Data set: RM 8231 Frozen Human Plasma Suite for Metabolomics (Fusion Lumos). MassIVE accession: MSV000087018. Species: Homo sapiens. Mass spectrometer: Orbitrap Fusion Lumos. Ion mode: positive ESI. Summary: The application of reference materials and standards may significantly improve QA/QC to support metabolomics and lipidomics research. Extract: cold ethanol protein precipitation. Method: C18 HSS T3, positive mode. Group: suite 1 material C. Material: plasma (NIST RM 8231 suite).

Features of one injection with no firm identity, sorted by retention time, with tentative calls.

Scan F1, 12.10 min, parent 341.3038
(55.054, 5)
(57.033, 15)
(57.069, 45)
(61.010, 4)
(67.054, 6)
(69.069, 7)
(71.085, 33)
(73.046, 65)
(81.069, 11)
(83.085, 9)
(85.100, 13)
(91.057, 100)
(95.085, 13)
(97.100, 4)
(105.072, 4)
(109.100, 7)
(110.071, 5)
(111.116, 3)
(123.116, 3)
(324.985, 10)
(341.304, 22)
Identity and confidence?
Composition C21H41O3+; not identified further. A better scan would help confirm this. Much of the strong signal is not assigned to this ion.

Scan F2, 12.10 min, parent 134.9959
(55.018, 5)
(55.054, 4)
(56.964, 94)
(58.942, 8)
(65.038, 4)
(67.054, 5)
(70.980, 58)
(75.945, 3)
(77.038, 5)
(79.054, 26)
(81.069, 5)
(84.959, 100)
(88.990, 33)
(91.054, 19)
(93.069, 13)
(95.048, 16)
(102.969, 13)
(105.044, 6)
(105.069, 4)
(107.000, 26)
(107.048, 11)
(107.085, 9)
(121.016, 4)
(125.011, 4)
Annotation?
Reads as calcium adduct ion (CaC2H7O4+). (p = 0.93)

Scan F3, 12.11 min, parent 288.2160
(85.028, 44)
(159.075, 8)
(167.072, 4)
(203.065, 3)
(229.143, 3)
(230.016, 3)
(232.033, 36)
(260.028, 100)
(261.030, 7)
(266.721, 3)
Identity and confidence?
Ion formula probably C15H30NO4+. Much of the strong signal is not assigned to this ion.

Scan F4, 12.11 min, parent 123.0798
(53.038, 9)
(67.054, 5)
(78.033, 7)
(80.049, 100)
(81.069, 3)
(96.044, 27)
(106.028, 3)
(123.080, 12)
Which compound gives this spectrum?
Ion formula probably C8H11O+. A better scan would help confirm this. Much of the strong signal is not assigned to this ion.

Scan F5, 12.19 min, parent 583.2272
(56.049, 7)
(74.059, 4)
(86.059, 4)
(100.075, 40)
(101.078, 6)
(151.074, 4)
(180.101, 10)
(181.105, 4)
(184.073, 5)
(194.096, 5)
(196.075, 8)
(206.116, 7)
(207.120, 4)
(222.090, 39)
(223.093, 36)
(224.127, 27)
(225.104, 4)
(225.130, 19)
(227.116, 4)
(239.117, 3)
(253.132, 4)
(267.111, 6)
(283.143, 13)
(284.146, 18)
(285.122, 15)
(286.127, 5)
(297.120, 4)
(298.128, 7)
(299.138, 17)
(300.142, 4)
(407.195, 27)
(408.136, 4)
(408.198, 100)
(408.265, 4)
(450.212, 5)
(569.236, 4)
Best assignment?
Likely COc1ccccc1OCCNCC(COc1cccc2[nH]c3ccccc3c12)OC1OC(C(=O)O)C(O)C(O)C1O or a close isomer (C30H34N2O10, [M+H]+). (p = 0.84).
Chance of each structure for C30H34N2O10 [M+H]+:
- 47% COc1ccccc1OCCNCC(COc1cccc2[nH]c3ccccc3c12)OC1OC(C(=O)O)C(O)C(O)C1O
- 4% COc1ccccc1OCCNCC(O)COc1cccc2c1c1ccccc1n2C1OC(C(=O)O)C(O)C(O)C1O (in silico)
- 3% COc1ccccc1OCCN(CC(O)COc1cccc2[nH]c3ccccc3c12)C1OC(C(=O)O)C(O)C(O)C1O
- 46% not listed
Peak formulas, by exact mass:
- 408.198 C21H30NO7+
- 407.195 C24H27N2O4+
- 299.138 C17H19N2O3+
- 285.122 C16H17N2O3+
- 283.143 C17H19N2O2+
- 267.111 C16H15N2O2+
- 253.132 C16H17N2O+
- 224.127 C12H18NO3+
- 222.090 C15H12NO+
- 206.116 C12H16NO2+
- 196.075 C13H10NO+
- 194.096 C14H12N+
- 180.101 C10H14NO2+
- 151.074 C9H11O2+
- 100.075 C5H10NO+
- 86.059 C4H8NO+
- 56.049 C3H6N+

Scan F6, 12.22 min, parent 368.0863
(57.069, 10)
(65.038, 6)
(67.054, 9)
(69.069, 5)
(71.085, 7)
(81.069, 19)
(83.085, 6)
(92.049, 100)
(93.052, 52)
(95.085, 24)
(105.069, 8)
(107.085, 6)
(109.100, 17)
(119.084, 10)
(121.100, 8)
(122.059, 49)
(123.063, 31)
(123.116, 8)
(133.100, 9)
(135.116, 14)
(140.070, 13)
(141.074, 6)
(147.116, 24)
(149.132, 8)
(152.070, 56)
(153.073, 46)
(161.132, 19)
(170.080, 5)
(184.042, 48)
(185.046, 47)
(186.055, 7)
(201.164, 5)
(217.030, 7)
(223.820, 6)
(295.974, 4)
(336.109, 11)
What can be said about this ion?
[M+H]+ of C16H15F2N3O3S, probably Pantoprazole sulfide, COc1ccnc(CSc2nc3ccc(OC(F)F)cc3[nH]2)c1OC. (p = 0.78).
Chance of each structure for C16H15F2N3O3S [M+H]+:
- 78% Pantoprazole sulfide, COc1ccnc(CSc2nc3ccc(OC(F)F)cc3[nH]2)c1OC
- 22% not listed
Peak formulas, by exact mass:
- 217.030 C12H9O2S+
- 185.046 C11H7NO2+•
- 152.070 C8H10NO2+ (*Cc1nccc(OC)c1OC)
- 147.116 C11H15+
- 140.070 C7H10NO2+ (*c1nccc(OC)c1OC)
- 133.100 C10H13+
- 122.059 C7H8NO+
- 121.100 C9H13+
- 119.084 C9H11+
- 109.100 C8H13+
- 107.085 C8H11+
- 105.069 C8H9+
- 95.085 C7H11+
- 92.049 C6H6N+
- 83.085 C6H11+
- 81.069 C6H9+
- 71.085 C5H11+
- 69.069 C5H9+
- 67.054 C5H7+
- 65.038 C5H5+
- 57.069 C4H9+

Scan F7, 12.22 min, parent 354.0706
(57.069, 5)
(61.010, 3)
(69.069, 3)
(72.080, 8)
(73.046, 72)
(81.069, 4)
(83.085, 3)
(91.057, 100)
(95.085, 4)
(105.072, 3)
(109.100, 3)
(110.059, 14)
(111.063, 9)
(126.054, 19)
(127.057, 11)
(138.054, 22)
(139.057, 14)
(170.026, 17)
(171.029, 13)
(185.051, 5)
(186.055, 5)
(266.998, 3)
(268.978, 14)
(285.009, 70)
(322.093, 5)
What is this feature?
Likely siloxane background ion. (p = 0.95)

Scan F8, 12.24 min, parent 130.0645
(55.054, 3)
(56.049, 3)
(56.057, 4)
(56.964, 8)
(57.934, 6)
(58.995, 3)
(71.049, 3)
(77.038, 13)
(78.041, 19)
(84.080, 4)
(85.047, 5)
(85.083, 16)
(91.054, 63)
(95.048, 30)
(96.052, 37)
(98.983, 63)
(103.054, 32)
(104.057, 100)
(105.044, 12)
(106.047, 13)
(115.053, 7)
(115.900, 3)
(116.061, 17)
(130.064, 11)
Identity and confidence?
Composition C9H8N+; not identified further. A better scan would help confirm this. Much of the strong signal is not assigned to this ion.

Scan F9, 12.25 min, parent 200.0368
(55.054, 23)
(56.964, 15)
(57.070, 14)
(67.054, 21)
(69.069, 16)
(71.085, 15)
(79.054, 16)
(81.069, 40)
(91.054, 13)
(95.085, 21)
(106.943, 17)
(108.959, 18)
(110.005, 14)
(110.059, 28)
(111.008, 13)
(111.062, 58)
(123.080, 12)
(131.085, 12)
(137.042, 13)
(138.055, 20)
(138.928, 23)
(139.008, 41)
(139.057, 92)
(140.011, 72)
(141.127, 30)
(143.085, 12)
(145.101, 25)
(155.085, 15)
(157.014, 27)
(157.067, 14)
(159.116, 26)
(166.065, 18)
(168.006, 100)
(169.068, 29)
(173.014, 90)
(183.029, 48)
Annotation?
Composition C8H10NO3S+; not identified further. A better scan would help confirm this. Much of the strong signal is not assigned to this ion.

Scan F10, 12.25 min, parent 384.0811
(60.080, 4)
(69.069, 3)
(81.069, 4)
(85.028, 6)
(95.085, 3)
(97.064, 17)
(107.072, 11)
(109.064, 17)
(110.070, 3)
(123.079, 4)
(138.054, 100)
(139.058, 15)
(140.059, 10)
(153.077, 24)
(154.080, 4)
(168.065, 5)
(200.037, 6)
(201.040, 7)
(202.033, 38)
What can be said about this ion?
Likely Pantoprazole, COc1ccnc(CS(=O)c2nc3cc(OC(F)F)ccc3[nH]2)c1OC or a close isomer (C16H15F2N3O4S, [M+H]+). Likely class: Benzimidazoles. (p = 0.76).
Chance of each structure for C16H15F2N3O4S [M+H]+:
- 44% Pantoprazole, COc1ccnc(CS(=O)c2nc3cc(OC(F)F)ccc3[nH]2)c1OC
- 3% COc1ccnc(CS(=O)c2nc3ccc(C(O)(F)F)cc3[nH]2)c1OC
- 53% not listed
Peak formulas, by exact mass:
- 153.077 C8H11NO2+•
- 138.054 C7H8NO2+
- 109.064 C7H9O+
- 107.072 C7H9N+•
- 97.064 C6H9O+
- 85.028 C4H5O2+
- 81.069 C6H9+
- 60.080 C3H10N+

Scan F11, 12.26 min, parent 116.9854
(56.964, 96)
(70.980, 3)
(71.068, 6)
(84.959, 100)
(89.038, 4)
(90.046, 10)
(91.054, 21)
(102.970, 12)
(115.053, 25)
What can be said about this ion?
Likely inorganic or metal-containing ion. (p = 0.80)

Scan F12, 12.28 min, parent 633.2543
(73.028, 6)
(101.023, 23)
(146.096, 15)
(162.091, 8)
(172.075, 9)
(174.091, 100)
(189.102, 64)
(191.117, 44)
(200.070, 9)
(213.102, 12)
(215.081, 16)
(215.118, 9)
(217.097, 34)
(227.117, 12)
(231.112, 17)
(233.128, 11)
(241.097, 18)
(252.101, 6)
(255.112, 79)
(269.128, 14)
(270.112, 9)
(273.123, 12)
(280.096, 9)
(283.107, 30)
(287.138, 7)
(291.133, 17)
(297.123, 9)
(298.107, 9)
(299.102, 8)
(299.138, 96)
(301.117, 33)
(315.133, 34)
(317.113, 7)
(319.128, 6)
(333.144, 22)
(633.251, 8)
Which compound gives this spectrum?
Ion formula probably C33H37N4O9+. The call may need more than this one scan.

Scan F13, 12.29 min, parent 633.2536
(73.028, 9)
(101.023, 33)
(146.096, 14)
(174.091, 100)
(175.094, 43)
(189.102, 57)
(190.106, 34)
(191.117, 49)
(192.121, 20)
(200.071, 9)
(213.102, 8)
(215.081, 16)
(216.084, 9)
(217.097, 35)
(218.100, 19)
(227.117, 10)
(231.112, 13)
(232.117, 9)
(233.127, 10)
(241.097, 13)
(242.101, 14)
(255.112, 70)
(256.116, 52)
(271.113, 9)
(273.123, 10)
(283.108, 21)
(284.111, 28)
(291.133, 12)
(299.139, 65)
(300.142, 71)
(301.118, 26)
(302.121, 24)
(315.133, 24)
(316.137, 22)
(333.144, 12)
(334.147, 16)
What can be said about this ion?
Ion formula probably C33H37N4O9+. The call may need more than this one scan. (p = 0.69).
Peak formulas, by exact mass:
- 334.147 C14H24NO8+
- 333.144 C20H19N3O2+•
- 316.137 C14H22NO7+
- 302.121 C13H20NO7+
- 301.118 C19H15N3O+•
- 300.142 C14H22NO6+
- 299.139 C20H17N3+•
- 284.111 C13H18NO6+
- 283.108 C19H13N3+•
- 256.116 C12H18NO5+
- 242.101 C11H16NO5+
- 233.127 C13H17N2O2+
- 232.117 C10H18NO5+
- 227.117 C14H15N2O+
- 218.100 C9H16NO5+
- 213.102 C13H13N2O+
- 191.117 C11H15N2O+
- 190.106 C8H16NO4+
- 189.102 C11H13N2O+
- 174.091 C11H12NO+
- 146.096 C10H12N+
- 101.023 C4H5O3+
- 73.028 C3H5O2+

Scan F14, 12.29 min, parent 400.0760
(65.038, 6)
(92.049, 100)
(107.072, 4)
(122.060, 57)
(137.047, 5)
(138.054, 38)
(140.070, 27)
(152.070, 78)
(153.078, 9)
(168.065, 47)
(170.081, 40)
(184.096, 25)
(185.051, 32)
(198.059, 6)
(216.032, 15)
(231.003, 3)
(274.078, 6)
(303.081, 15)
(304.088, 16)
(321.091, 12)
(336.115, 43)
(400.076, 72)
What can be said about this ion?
[M+H]+ of C16H15F2N3O5S, probably COc1ccnc(CS(=O)(=O)c2nc3ccc(OC(F)F)cc3[nH]2)c1OC. (p = 0.81).
Chance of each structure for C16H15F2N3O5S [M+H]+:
- 81% COc1ccnc(CS(=O)(=O)c2nc3ccc(OC(F)F)cc3[nH]2)c1OC
- 19% not listed
Peak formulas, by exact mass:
- 400.076 C16H16F2N3O5S+ (precursor)
- 321.091 C15H16FN3O2S+•
- 303.081 C15H14FN3OS+•
- 185.051 C8H7F2N2O+ (*c1nc2ccc(OC(F)F)cc2[nH]1)

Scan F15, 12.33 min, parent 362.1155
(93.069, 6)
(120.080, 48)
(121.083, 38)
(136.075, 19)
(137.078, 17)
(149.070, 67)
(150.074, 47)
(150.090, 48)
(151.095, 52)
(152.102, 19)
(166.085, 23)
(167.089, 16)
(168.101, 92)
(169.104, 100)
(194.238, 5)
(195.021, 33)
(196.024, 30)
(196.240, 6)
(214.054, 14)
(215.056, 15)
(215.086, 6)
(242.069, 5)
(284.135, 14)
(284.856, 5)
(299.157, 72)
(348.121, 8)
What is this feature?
Composition C17H20N3O4S+; not identified further. (p = 1.00).
Peak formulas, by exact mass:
- 215.056 C12H9NO3+•
- 214.054 C12H10N2S+•
- 168.101 C9H14NO2+
- 166.085 C9H12NO2+
- 150.090 C9H12NO+
- 149.070 C8H9N2O+
- 136.075 C8H10NO+
- 120.080 C8H10N+
- 93.069 C7H9+

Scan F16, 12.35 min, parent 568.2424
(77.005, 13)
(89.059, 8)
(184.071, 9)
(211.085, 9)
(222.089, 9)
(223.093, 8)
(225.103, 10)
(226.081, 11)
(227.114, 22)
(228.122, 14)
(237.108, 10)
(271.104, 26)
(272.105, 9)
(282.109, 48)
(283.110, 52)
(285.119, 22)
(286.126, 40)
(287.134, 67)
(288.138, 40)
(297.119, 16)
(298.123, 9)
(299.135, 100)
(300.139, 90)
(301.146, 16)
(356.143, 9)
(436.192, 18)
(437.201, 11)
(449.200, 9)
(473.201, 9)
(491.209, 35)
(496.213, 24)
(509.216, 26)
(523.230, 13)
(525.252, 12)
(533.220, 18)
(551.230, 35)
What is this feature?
Likely formula C33H33N3O6 ([M+H]+, ion C33H34N3O6+). A better scan would help confirm this. (p = 0.84).
Peak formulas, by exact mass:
- 509.216 C32H31NO5+•
- 299.135 C14H21NO6+•
- 297.119 C14H19NO6+•
- 287.134 C13H21NO6+•
- 286.126 C13H20NO6+
- 285.119 C13H19NO6+•
- 283.110 C21H15O+
- 271.104 C12H17NO6+•
- 228.122 C11H18NO4+
- 227.114 C11H17NO4+•
- 226.081 C9H12N3O4+
- 222.089 C15H12NO+
- 211.085 C13H11N2O+
